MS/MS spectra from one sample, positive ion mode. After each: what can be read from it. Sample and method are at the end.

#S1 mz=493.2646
**Vs (> 70 %)** 223.1429 [C12H19N2O2+], 493.2711, 279.1351 [C14H19N2O4+], 194.1174 [C11H16NO2+]
**S (30–70 %)** 376.1849 [C19H26N3O5+]
**M (10–30 %)** 475.2509 [C24H35N4O6+ (loss of H2O)], 269.1513, 348.1983, 229.1568, 447.2502, 251.1341 [C8H19N4O5+], 195.1182, 230.1387 [C11H20NO4+], 376.1393 [C19H22NO7+]
**W (≤ 10 %)** 280.1351, 251.1025 [C12H15N2O4+], 270.1602 [C16H20N3O+], 377.1949, 471.2107, 215.1414, 252.1356, 102.0528, 182.0933 [C8H12N3O2+], 154.1245, 224.1474, 116.0693 [C5H10NO2+], 235.1504 [C18H19+], 136.0744 [C8H10NO+]
Result: C24H37N4O7+; most likely C24H36N4O7 as [M+H]+. No structure assigned. Estimated probability 0.82. RT 4.0 min.

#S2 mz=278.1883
**Vs (> 70 %)** 278.1880 [precursor]
**M (10–30 %)** 233.1311 [C18H17+ (loss of C2H7N)]
**W (≤ 10 %)** 191.0859 [C15H11+ (loss of C5H13N)], 205.0963, 105.0693 [C8H9+], 218.1126, 219.1170 [C17H15+ (loss of C3H9N)], 155.0829, 91.0505, 193.1024 [C15H13+ (loss of C5H11N)], 163.0596, 203.0854, 203.0334, 254.1662, 179.0890, 217.0981, 234.1266 [C17H16N+ (loss of C3H8)], 117.0694 [C9H9+], 149.0206, 185.1643, 259.0886, 192.0914, 190.0657, 196.0569, 213.1311, 191.0498, 189.0789, 179.0680
Result: Ion formula C20H24N+; adduct and structure open. A better scan would help confirm this. Estimated probability 0.96. RT 4.1 min.

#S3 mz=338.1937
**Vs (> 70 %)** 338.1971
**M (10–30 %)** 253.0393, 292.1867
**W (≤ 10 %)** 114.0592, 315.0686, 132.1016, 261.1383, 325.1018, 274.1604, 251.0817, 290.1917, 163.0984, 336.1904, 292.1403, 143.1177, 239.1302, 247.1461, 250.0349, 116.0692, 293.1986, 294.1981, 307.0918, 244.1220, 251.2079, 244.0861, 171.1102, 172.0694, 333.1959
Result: Best ion formula, uncertain: C18H28NO5+. A better scan would help confirm this. RT 4.1 min.

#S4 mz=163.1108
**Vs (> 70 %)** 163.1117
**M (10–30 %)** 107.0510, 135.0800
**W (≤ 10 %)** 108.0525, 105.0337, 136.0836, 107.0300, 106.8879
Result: Ion formula C11H15O+; adduct and structure open. A better scan would help confirm this. RT 4.1 min.

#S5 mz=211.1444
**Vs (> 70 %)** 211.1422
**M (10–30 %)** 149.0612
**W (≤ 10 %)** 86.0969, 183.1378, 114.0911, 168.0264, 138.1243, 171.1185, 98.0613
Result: Best ion formula, uncertain: C11H19N2O2+. RT 4.1 min.

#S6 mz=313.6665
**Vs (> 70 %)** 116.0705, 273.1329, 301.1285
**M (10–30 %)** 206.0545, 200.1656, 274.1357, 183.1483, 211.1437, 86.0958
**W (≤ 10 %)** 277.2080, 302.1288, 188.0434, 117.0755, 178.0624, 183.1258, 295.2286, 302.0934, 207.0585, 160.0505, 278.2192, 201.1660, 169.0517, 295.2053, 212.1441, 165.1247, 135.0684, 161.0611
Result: Low-mass fragments fit 86.0958 C5H12N+. Formula: undetermined. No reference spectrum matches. RT 4.2 min.

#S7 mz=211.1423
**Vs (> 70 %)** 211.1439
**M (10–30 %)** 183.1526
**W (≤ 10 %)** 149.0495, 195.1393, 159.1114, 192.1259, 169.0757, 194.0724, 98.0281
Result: Best ion formula, uncertain: C11H19N2O2+. A better scan would help confirm this. RT 4.2 min.

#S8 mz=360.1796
**Vs (> 70 %)** 360.1802 [precursor]
**S (30–70 %)** 300.1561 [C18H22NO3+ (loss of C2H4O2)], 282.1474 [C18H20NO2+ (loss of C2H6O3)]
**M (10–30 %)** 270.1525, 296.1660 [C19H22NO2+ (loss of CH2O2 + H2O)], 258.1578, 103.0393 [C4H7O3+], 168.0820 [C12H10N+], 314.1355 [C18H20NO4+ (loss of C2H6O)], 157.0850 [C8H13O3+], 283.1577
**W (≤ 10 %)** 271.1526 [C14H23O5+ (loss of C6H3N)], 287.1908, 116.0690 [C5H10NO2+], 85.0330, 214.0847 [C13H12NO2+], 254.1657, 263.1275 [C15H19O4+ (loss of C5H7NO)], 185.0804 [C9H13O4+], 156.0246, 274.0580, 259.1173, 141.1036, 155.0707 [C8H11O3+], 179.0752, 180.0772, 230.1198 [C14H16NO2+], 297.1438
Result: Best ion formula, uncertain: C20H26NO5+. A better scan would help confirm this. Estimated probability 0.79. RT 4.2 min.

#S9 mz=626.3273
**Vs (> 70 %)** 229.1527 [C11H21N2O3+]
**S (30–70 %)** 273.1365
**M (10–30 %)** 326.2037, 626.3342 [precursor], 116.0696, 247.1213, 326.1380, 211.1370, 623.0389, 344.1768 [C22H22N3O+], 255.1072, 283.1462, 258.1793 [C12H24N3O3+], 511.2704, 244.1425, 245.1134, 230.1537, 624.3217, 229.1130 [C5H17N4O6+], 366.0780 [C12H12N7O7+], 396.2134, 584.2659
**W (≤ 10 %)** 295.1557, 383.2106, 560.0223, 133.0605 [C4H9N2O3+], 178.0693, 481.2367
Result: C31H44N7O7+; most likely C31H43N7O7 as [M+H]+. No structure assigned. A better scan would help confirm this. Estimated probability 0.81. RT 4.2 min.

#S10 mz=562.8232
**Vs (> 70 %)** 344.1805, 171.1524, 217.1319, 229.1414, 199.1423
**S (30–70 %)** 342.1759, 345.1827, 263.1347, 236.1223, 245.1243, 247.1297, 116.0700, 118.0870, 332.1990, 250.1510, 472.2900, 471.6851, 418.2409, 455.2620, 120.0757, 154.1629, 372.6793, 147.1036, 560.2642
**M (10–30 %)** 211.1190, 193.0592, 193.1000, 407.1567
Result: Low-mass fragments fit 118.0870 C5H12NO2+, 116.0700 C5H10NO2+. Formula: undetermined. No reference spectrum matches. RT 4.2 min.

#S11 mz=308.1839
**Vs (> 70 %)** 182.0821 [C9H12NO3+]
**S (30–70 %)** 136.0781
**M (10–30 %)** 308.1841 [precursor], 165.0463, 183.0821, 166.0543
**W (≤ 10 %)** 306.2210, 165.0690 [C13H9+], 175.1165, 163.0690, 253.1889, 182.0025, 264.1311, 191.1280 [C9H19O4+], 262.1809 [C16H24NO2+ (loss of CH2O2)], 290.1665, 284.0719, 238.0721, 263.0972, 193.1019 [C15H13+], 187.0629
Result: C17H26NO4+; most likely C17H25NO4 as [M+H]+. No structure assigned. Estimated probability 0.71. RT 4.3 min.

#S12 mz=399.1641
**Vs (> 70 %)** 266.1292 [C16H16N3O+], 294.1260 [C17H16N3O2+]
**S (30–70 %)** 399.1637
**M (10–30 %)** 267.1318, 167.0562 [C6H7N4O2+], 185.0687, 295.1260 [C14H19N2O5+]
**W (≤ 10 %)** 168.0630 [C3H10N3O5+], 213.0531 [C13H9O3+], 218.0940, 229.1444, 102.0563 [C4H8NO2+], 248.1221, 196.0965, 106.0464, 294.0458, 381.1512, 104.0531, 207.0801, 384.1595, 181.0715, 225.0939, 266.0529, 229.1040, 325.1364, 280.1379, 223.1569, 213.0741
Result: C20H23N4O5+; most likely C20H22N4O5 as [M+H]+. No structure assigned. A better scan would help confirm this. Estimated probability 0.92. RT 4.3 min.
Ranked candidates for C20H22N4O5 [M+H]+: CC(C)C(NC(=O)c1cc2c(cn1)[nH]c1ccccc12)C(=O)NC(CO)C(=O)O (in silico) 0.19 | none of these 0.81

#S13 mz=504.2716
**Vs (> 70 %)** 229.1556 [C11H21N2O3+]
**M (10–30 %)** 230.1444, 373.1618 [C21H25O6+]
**W (≤ 10 %)** 435.2152, 120.0670 [C4H10NO3+], 501.2312, 412.2427, 477.2773, 227.1409, 344.1654 [C23H22NO2+], 473.2854, 489.2055, 185.1585, 353.0763, 118.0707, 393.2511 [C25H33N2O2+], 236.1478 [C10H22NO5+], 116.0664, 270.1476, 312.1940, 315.1653, 376.1891, 440.2272, 483.0341, 147.0750 [C5H11N2O3+], 223.1390, 487.1516, 230.1163 [C14H16NO2+]
Result: Best ion formula, uncertain: C26H38N3O7+. A better scan would help confirm this. Estimated probability 0.74. RT 4.3 min.
Ranked candidates for C26H37N3O7 [M+H]+: CCC(C)C(NC(=O)C1CCCN1C(=O)C(NC(=O)c1ccccc1OC(C)=O)C(C)CC)C(=O)O 0.12 | none of these 0.88

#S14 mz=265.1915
**Vs (> 70 %)** 265.1911 [precursor]
**S (30–70 %)** 247.1816 [C15H23N2O+ (loss of H2O)]
**M (10–30 %)** 248.1833
**W (≤ 10 %)** 219.1788, 195.0929, 181.1686 [C11H21N2+ (loss of C4H4O2)], 177.1011 [C10H13N2O+ (loss of C5H12O)], 123.0957, 135.0837, 247.1164, 219.1554, 167.0876, 248.0999
Result: Ion formula C15H25N2O2+; adduct and structure open. A better scan would help confirm this. Estimated probability 0.90. RT 4.3 min.
Ranked candidates for C15H24N2O2 [M+H]+: Oxymatrine, O=C1CCCC2C3CCC[N+]4([O-])CCCC(CN12)C34 0.07 | Lupanine N-oxide, O=C1CCCC2C3CC(CN12)C1CCCC[N+]1([O-])C3 0.03 | none of these 0.90

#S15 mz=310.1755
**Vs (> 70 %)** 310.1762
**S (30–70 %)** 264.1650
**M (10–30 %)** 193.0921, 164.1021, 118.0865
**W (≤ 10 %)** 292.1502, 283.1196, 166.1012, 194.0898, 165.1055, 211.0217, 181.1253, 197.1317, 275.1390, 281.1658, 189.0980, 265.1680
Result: Mass differences fit H2O + NH3 to 275.1390. Low-mass fragments fit 118.0865 C5H12NO2+. Formula: undetermined. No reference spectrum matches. RT 4.4 min.

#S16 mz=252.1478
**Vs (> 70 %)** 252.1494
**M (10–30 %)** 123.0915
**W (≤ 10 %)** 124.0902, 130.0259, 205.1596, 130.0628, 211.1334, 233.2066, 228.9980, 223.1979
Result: Ion formula C16H18N3+; adduct and structure open. A better scan would help confirm this. RT 4.4 min.

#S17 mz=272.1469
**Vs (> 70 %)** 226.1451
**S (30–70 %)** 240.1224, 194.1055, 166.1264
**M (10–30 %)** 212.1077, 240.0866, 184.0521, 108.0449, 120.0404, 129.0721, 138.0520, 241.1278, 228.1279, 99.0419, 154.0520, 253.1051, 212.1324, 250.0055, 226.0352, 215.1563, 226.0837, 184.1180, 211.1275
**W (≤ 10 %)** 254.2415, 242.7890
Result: Best ion formula, uncertain: C13H22NO5+. A better scan would help confirm this. RT 4.4 min.

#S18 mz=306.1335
**Vs (> 70 %)** 274.1061 [C15H16NO4+ (loss of CH4O)]
**S (30–70 %)** 228.1011 [C14H14NO2+ (loss of C2H6O3)], 260.1289 [C15H18NO3+ (loss of CH2O2)], 230.0804 [C13H12NO3+ (loss of C3H8O2)], 229.1006
**M (10–30 %)** 306.1315 [precursor], 165.1327, 179.0998, 169.0680, 155.0866 [C12H11+], 174.0848, 200.0787, 119.0758, 261.1265, 91.0476, 210.0891 [C14H12NO+ (loss of C2H8O4)], 188.1394, 103.0511, 191.1183, 288.1078, 186.0890, 207.1388 [C13H19O2+ (loss of C3HNO3)], 287.1329, 158.1002, 286.1403
**W (≤ 10 %)** 275.1132, 303.1372, 304.3096
Result: Best ion formula, uncertain: C16H20NO5+. Estimated probability 0.83. RT 4.4 min.

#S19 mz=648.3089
**Vs (> 70 %)** 648.3145 [precursor]
**S (30–70 %)** 230.1219
**M (10–30 %)** 232.0861, 230.1560, 244.1333, 386.1639, 203.1438 [C14H19O+], 551.2522, 275.0950, 383.1572, 120.0818 [C8H10N+], 360.1854, 230.0979, 211.1424, 228.1278 [C5H18N5O5+], 269.0865, 438.1760, 439.1819, 344.1910, 361.6695, 238.1168, 592.2502 [C27H35N7NaO7+ (loss of C4H8)], 330.1494, 455.2204, 195.1071, 244.0912, 174.0672, 199.1127
Result: C31H43N7NaO7+; most likely C31H43N7O7 as [M+Na]+. No structure assigned. This ion alone may not settle the call. Estimated probability 0.78. RT 4.4 min.

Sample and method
Organism or sample type: Staphylococcus warneri
MS platform: maXis
Material: bacterial culture supernatant extract
Extract: methanol
Medium: Tryptic Soy Broth
Setting: healthy human skin isolate
Title: Staphylococcus healthy skin isolates
Accession: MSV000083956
